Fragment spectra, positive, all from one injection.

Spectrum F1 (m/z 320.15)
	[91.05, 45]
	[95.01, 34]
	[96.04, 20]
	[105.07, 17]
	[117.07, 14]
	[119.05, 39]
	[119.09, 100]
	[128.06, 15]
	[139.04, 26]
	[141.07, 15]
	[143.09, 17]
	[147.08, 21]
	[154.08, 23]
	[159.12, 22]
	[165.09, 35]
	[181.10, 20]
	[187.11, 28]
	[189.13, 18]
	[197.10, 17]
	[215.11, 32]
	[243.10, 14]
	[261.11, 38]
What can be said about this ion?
Ion C17H22NO5+, likely [M+NH4]+ of C17H18O5; structure open. tR 2.6 min.

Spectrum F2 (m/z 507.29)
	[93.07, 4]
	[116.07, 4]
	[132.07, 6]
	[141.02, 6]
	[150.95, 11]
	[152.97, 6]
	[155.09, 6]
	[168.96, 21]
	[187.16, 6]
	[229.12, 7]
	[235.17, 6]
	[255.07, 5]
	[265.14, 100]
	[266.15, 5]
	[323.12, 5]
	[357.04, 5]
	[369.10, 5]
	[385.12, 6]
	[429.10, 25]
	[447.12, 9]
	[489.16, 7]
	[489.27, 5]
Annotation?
Ion formula probably C26H44NaO8+. tR 3.0 min.

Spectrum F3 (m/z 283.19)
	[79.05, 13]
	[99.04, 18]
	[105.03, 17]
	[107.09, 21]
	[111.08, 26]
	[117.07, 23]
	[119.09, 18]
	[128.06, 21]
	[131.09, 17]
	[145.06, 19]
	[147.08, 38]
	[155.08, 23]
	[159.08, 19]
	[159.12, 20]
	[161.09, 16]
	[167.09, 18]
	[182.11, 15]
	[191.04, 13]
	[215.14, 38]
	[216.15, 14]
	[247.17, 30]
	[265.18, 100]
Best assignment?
Ion formula probably C16H27O4+. tR 2.5 min.

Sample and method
MS platform: Maxis II HD Bruker q-TOF
Sample metadata: run type: standard
Dataset: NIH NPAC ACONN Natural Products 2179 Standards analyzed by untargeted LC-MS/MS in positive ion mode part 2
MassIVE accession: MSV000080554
